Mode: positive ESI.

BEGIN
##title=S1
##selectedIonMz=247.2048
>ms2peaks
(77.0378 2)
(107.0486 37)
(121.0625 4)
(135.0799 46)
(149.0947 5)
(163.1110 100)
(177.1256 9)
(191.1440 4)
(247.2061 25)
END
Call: Tentative composition C17H27O+. (p = 0.64). Retention 1.6 min.

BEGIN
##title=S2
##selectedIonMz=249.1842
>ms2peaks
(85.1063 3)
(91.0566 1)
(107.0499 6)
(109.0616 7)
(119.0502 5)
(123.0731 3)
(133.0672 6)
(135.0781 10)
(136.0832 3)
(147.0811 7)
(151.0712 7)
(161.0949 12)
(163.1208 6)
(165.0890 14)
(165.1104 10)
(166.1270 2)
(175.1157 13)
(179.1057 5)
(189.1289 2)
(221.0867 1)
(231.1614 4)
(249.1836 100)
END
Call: Tentative composition C16H25O2+. Retention 1.6 min.

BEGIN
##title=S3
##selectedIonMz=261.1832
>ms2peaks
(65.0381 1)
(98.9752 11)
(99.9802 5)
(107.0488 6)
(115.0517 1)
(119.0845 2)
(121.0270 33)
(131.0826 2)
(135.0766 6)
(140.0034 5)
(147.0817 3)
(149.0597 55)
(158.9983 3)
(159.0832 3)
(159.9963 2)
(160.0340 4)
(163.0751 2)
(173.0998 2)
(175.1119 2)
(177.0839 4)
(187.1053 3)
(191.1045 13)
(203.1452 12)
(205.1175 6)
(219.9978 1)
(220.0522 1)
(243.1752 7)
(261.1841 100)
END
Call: Tentative composition C15H26NaO2+. Another ion of the same compound would help confirm this. Retention 1.6 min.

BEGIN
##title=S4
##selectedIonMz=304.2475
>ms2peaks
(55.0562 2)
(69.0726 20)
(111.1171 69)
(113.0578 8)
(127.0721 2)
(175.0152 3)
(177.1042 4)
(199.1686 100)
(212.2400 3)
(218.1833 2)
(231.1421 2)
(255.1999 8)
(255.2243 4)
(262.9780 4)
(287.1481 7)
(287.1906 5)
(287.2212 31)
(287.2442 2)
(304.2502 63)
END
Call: Mass differences fit NH3 to 287.2212. Tentative composition C16H34NO4+. Another ion of the same compound would help confirm this. (p = 0.71). Retention 1.6 min.

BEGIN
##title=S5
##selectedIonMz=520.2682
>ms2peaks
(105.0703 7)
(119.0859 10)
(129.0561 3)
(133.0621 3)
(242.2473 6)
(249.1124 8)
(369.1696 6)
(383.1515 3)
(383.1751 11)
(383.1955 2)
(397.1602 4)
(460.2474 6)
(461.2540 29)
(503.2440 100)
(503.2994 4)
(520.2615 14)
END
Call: Mass differences fit NH3 to 503.2440. Tentative composition C31H38NO6+. (p = 0.58). Retention 1.6 min.

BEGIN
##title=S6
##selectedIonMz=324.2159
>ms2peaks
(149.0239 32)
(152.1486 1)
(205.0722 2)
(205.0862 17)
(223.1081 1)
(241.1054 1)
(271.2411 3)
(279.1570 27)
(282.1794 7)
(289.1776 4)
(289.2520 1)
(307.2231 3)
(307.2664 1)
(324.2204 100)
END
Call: Mass differences fit H2O + NH3 to 289.1776, C2H7N to 279.1570. Tentative formulas, best first: C18H30NO4+ (43% of fragment height). Retention 1.7 min.

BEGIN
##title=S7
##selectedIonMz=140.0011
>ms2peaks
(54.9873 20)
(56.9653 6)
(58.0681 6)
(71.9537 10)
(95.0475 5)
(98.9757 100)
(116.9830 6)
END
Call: Reads as inorganic or metal-containing ion. (p = 0.80). Retention 1.7 min.

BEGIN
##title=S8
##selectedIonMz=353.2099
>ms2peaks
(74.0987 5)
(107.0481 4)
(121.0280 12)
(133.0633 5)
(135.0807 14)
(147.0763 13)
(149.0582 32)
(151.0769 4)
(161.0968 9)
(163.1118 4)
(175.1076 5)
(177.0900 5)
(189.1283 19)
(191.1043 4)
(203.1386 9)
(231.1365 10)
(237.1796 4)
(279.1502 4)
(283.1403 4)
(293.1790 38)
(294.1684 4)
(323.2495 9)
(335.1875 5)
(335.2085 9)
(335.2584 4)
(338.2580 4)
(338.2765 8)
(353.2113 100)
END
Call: Tentative composition C23H29O3+. This scan alone may not settle the call. Retention 1.7 min.

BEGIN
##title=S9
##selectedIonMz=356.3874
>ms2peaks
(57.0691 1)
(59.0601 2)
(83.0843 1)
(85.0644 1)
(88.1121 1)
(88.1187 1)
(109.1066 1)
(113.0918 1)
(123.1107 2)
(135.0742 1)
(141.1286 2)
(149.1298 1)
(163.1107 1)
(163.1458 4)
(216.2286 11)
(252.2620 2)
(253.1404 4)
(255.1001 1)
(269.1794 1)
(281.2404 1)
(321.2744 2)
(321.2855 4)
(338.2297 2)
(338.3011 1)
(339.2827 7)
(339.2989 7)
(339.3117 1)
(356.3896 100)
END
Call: Fragments with one fitting formula: 88.1121 C5H14N+, 83.0843 C6H11+, 59.0601 C2H7N2+. Retention 1.7 min.

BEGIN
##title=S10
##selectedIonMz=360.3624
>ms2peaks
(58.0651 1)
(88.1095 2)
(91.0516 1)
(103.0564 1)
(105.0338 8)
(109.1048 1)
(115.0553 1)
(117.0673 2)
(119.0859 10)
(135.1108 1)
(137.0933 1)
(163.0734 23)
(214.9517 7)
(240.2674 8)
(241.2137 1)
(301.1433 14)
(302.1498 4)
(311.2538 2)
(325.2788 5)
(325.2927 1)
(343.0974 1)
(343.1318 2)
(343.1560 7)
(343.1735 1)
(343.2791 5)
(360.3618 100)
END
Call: Tentative composition C25H46N+. Retention 1.7 min.

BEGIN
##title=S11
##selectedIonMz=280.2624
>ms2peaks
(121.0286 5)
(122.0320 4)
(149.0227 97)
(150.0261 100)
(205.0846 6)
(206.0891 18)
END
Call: Tentative composition C18H34NO+. Another ion of the same compound would help confirm this. Much of the strong signal is not assigned to this ion. Retention 1.7 min.

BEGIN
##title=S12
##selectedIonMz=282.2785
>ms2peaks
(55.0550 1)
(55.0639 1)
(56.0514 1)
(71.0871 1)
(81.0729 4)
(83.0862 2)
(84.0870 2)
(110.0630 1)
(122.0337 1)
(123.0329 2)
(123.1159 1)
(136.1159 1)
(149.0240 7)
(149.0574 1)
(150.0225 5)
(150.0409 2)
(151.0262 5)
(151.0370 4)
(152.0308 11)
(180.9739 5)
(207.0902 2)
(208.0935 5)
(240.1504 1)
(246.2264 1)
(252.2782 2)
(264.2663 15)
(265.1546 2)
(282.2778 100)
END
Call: Mass differences fit H2O to 264.2663. Likely formula C18H35NO ([M+H]+, ion C18H36NO+). Retention 1.7 min.

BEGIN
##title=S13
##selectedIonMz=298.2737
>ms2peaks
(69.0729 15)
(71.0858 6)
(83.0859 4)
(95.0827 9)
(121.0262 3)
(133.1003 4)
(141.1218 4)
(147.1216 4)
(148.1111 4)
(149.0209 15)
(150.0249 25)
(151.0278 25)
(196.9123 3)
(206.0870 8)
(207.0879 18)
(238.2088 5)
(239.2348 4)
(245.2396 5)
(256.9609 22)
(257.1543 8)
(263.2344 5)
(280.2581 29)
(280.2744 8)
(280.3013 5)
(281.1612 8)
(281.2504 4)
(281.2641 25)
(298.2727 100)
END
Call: Composition C18H36NO2+; not identified further. Retention 1.7 min.

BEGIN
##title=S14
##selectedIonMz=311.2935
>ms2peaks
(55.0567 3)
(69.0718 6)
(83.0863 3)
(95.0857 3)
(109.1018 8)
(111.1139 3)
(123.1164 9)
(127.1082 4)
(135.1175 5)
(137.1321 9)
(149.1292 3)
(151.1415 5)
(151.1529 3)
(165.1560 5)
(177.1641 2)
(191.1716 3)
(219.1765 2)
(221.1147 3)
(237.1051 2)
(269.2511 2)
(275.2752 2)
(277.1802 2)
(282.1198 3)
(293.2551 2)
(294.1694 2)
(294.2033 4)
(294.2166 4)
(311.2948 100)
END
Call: Composition C20H39O2+; not identified further. Retention 1.7 min.

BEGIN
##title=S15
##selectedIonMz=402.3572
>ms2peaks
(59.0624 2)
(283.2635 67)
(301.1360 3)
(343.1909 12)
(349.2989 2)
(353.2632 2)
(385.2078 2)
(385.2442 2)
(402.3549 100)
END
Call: Tentative composition C23H48NO4+. This scan alone may not settle the call. (p = 0.86). Retention 1.7 min.

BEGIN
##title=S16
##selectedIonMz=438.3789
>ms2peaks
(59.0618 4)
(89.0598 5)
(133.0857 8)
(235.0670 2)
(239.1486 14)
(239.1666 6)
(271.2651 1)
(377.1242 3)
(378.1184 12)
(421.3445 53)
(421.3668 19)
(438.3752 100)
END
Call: Composition C23H52NO6+; not identified further. This scan alone may not settle the call. Retention 1.8 min.

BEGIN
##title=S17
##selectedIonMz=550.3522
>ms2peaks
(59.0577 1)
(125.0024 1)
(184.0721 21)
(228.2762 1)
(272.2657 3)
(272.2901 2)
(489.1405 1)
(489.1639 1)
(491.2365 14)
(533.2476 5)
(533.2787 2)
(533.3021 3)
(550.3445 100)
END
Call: Tentative composition C27H53NO8P+. Retention 1.8 min.

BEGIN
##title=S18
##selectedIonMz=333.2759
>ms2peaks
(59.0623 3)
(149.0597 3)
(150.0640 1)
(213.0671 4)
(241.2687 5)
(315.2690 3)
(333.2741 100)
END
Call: Composition C20H38NaO2+; not identified further. Another ion of the same compound would help confirm this. Retention 1.8 min.

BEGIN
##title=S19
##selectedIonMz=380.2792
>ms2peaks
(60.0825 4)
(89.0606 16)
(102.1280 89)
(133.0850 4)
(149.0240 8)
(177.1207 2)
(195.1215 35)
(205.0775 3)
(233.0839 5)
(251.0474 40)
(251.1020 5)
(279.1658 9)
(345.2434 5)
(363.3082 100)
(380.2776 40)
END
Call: Fragments with one fitting formula: 102.1280 C6H16N+, 89.0606 C4H9O2+. Often a marker: 89.0606 (polyethylene glycol unit); isomers are possible. Retention 1.8 min.

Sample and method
Species: Mus musculus
Study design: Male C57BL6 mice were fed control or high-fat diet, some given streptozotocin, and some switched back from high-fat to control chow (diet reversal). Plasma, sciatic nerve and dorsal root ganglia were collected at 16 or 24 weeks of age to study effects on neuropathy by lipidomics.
Treatment: high-fat diet
Material: dorsal root ganglia
Time: 16 weeks of age
Strain: C57BL/6
Study: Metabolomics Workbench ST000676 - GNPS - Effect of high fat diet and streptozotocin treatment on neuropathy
